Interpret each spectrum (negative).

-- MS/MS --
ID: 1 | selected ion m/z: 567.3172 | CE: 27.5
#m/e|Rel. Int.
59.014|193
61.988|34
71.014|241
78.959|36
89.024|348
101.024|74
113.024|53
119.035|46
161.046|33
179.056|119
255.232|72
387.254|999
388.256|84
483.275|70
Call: Ion C30H47O10-, likely [M-H]- of C30H48O10; structure open.

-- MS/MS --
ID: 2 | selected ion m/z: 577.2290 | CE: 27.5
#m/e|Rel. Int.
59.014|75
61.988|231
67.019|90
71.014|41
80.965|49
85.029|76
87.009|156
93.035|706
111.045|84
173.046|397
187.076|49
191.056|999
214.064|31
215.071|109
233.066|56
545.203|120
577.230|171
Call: Tentative composition C29H37O12-.
Fragment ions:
- 59.014 C2H3O2-
- 67.019 C4H3O-
- 71.014 C3H3O2-
- 85.029 C4H5O2-
- 87.009 C3H3O3-
- 93.035 C6H5O-
- 111.045 C6H7O2-
- 173.046 C7H9O5-
- 187.076 C12H11O2-
- 191.056 C7H11O6-
- 215.071 C13H11O3-
- 577.230 C29H37O12- precursor

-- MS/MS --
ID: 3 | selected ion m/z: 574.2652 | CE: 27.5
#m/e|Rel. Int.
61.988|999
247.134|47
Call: Candidate ion formulas, none certain: C30H40NO10- (score 0.44, explains 93%).

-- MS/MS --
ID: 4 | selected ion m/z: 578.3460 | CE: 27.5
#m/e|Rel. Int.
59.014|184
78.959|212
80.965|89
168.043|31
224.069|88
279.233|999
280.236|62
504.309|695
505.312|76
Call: A weak lead: LPC 18:2, C26H50NO7P, [M+CH3COO]-.
Fragment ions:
- 59.014 C2H3O2-
- 78.959 O3P-
- 224.069 C7H15NO5P-
- 279.233 C18H31O2-
- 504.309 C25H47NO7P- loss of C3H6O2

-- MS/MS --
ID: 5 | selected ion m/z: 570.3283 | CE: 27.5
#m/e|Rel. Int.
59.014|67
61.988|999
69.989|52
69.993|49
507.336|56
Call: Tentative composition C29H48NO10-.
Fragment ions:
- 59.014 C2H3O2-
- 69.993 C2NO2-

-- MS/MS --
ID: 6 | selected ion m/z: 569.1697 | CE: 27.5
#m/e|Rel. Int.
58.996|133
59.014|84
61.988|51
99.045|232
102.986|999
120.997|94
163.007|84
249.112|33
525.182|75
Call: Small ions: 99.045 C5H7O2-, 59.014 C2H3O2-.

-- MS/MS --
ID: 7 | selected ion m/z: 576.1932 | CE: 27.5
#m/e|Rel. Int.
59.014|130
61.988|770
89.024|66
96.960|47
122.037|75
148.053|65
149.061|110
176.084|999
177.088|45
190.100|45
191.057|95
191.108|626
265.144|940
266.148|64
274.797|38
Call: Small ions: 89.024 C3H5O3-, 59.014 C2H3O2-.

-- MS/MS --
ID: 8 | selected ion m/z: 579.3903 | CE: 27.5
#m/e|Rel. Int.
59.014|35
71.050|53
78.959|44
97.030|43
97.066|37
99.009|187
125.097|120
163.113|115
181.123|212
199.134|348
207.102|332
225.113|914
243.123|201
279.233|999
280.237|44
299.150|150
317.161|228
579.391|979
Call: Tentative composition C33H55O8-.
Fragment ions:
- 71.050 C4H7O-
- 97.030 C5H5O2-
- 99.009 C4H3O3-
- 125.097 C8H13O-
- 163.113 C11H15O-
- 181.123 C11H17O2-
- 199.134 C11H19O3-
- 207.102 C12H15O3-
- 225.113 C12H17O4-
- 279.233 C18H31O2-
- 299.150 C15H23O6-
- 317.161 C15H25O7-
- 579.391 C33H55O8- precursor

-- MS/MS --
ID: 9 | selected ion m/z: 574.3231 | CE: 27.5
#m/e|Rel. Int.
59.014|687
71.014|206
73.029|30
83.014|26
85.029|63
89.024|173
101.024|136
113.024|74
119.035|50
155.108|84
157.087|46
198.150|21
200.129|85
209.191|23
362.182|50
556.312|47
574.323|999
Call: Ion C28H48NO11-, likely [M-H]- of C28H49NO11; structure open.
Fragment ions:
- 59.014 C2H3O2-
- 71.014 C3H3O2-
- 73.029 C3H5O2-
- 85.029 C4H5O2-
- 89.024 C3H5O3-
- 101.024 C4H5O3-
- 113.024 C5H5O3-
- 119.035 C4H7O4-
- 155.108 C9H15O2-
- 157.087 C8H13O3-
- 200.129 C10H18NO3-
- 362.182 C16H28NO8-
- 574.323 C28H48NO11- precursor

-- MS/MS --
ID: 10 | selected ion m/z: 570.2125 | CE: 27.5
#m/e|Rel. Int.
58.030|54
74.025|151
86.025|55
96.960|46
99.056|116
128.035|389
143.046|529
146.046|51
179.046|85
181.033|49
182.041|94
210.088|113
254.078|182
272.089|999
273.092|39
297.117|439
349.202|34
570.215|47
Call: Small ions: 143.046 C5H7N2O3-, 128.035 C5H6NO3-, 99.056 C4H7N2O-, 86.025 C3H4NO2-, 74.025 C2H4NO2-, 58.030 C2H4NO-. Often a marker: 74.025 (glycinate); isomers are possible.

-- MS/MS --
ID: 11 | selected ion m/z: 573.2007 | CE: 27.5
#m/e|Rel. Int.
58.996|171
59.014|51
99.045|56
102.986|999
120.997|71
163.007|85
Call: Small ions: 99.045 C5H7O2-, 59.014 C2H3O2-.

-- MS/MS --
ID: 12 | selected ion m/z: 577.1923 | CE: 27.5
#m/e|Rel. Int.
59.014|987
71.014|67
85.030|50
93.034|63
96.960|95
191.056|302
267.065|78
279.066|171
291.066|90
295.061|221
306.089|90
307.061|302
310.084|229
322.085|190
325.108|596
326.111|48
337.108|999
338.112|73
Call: Ion C28H33O13-, likely [M+CH3COO]- of C26H30O11; structure open.

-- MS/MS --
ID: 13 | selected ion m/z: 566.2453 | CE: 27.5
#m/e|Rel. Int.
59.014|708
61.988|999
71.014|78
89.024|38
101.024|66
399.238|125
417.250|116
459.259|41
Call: Tentative composition C24H40NO14-.
Fragment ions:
- 59.014 C2H3O2-
- 71.014 C3H3O2-
- 101.024 C4H5O3-
- 417.250 C21H37O8- loss of C3H3NO6

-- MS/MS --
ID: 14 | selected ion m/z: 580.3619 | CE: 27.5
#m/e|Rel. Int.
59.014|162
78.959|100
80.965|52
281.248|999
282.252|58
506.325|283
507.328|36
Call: The ion is C28H55NO9P-.

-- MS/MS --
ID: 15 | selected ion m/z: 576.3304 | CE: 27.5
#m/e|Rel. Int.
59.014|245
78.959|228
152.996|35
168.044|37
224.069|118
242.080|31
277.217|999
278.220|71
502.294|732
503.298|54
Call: Tentative composition C28H51NO9P-. Likely class: Glycerophospholipids.
Fragment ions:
- 59.014 C2H3O2-
- 78.959 O3P-
- 224.069 C7H15NO5P-
- 502.294 C25H45NO7P- loss of C3H6O2

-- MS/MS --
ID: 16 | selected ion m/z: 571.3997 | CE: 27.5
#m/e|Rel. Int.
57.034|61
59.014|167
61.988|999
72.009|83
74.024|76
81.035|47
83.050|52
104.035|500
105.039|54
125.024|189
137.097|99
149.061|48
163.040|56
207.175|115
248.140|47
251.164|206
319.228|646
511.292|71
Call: Small ions: 137.097 C9H13O-, 125.024 C6H5O3-, 104.035 C3H6NO3-, 83.050 C5H7O-, 74.024 C2H4NO2-, 72.009 C2H2NO2-, 59.014 C2H3O2-, 57.034 C3H5O-.

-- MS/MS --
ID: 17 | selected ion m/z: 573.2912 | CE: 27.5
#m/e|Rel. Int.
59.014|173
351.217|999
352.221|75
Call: Ion C28H45O12-, likely [M+CH3COO]- of C26H42O10; structure open.

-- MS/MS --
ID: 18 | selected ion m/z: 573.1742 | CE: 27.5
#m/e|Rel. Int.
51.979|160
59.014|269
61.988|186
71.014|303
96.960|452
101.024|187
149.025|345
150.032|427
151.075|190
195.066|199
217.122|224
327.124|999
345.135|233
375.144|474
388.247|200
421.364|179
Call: Tentative composition C26H34ClO12-.
Fragment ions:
- 59.014 C2H3O2-
- 71.014 C3H3O2-
- 101.024 C4H5O3-
- 149.025 C8H5O3-
- 150.032 C8H6O3-•
- 327.124 C19H19O5-
- 345.135 C19H21O6-
- 375.144 C14H28ClO9- loss of C12H6O3

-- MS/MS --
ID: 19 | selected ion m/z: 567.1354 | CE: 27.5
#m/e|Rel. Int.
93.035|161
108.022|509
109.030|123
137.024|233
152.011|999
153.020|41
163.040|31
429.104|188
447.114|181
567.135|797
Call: Tentatively O=C(OCC1(O)COC(OC2C(Oc3ccc(O)c(C(=O)O)c3)OC(CO)C(O)C2O)C1O)c1ccc(O)cc1 or a related isomer (C25H28O15, [M-H]-).
Fragment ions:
- 93.035 C6H5O-
- 108.022 C6H4O2-•
- 109.030 C6H5O2-
- 137.024 C7H5O3-
- 152.011 C7H4O4-•
- 153.020 C7H5O4-
- 567.135 C25H27O15- precursor
Chance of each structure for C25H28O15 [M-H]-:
- O=C(OCC1(O)COC(OC2C(Oc3ccc(O)c(C(=O)O)c3)OC(CO)C(O)C2O)C1O)c1ccc(O)cc1 0.53
- other 0.47

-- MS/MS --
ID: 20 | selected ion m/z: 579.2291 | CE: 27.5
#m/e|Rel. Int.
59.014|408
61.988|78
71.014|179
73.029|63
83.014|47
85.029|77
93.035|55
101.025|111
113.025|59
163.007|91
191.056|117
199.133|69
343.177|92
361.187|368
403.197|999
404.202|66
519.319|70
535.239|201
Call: Ion C25H39O15-, likely [M-H]- of C25H40O15; structure open.

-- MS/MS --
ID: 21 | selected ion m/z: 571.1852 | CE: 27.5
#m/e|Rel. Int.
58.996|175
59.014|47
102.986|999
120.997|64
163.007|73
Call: Candidate ion formulas, none certain: C26H35O12S- (score 0.39, explains 91%).

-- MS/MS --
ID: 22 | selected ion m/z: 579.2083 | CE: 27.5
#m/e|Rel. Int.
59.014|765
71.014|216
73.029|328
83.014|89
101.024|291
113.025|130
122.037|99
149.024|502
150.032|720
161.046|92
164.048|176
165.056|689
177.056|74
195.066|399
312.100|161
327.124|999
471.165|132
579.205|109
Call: Ion C28H35O13-, likely [M-H]- of C28H36O13; structure open.
Fragment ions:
- 59.014 C2H3O2-
- 71.014 C3H3O2-
- 73.029 C3H5O2-
- 83.014 C4H3O2-
- 101.024 C4H5O3-
- 113.025 C5H5O3-
- 149.024 C8H5O3-
- 150.032 C8H6O3-•
- 161.046 C6H9O5-
- 164.048 C9H8O3-•
- 165.056 C9H9O3-
- 177.056 C10H9O3-
- 195.066 C10H11O4-
- 579.205 C28H35O13- precursor

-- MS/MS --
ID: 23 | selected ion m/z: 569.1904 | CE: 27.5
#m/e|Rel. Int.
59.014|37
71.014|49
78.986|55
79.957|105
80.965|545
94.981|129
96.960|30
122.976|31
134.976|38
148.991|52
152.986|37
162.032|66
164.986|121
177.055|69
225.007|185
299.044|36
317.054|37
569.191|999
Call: Small ions: 71.014 C3H3O2-, 59.014 C2H3O2-.

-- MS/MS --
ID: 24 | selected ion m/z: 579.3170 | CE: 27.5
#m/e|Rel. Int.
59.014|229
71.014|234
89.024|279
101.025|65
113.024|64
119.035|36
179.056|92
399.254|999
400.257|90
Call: Ion C31H47O10-, likely [M-H]- of C31H48O10; structure open.

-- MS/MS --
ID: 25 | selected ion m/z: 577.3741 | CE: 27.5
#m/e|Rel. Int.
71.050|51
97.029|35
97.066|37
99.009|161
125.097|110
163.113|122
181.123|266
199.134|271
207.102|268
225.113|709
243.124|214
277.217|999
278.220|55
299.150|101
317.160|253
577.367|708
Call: Small ions: 125.097 C8H13O-, 99.009 C4H3O3-, 71.050 C4H7O-.

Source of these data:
Organism listed for the study: Helianthus annuus
Instrument: Q Exactive
Project: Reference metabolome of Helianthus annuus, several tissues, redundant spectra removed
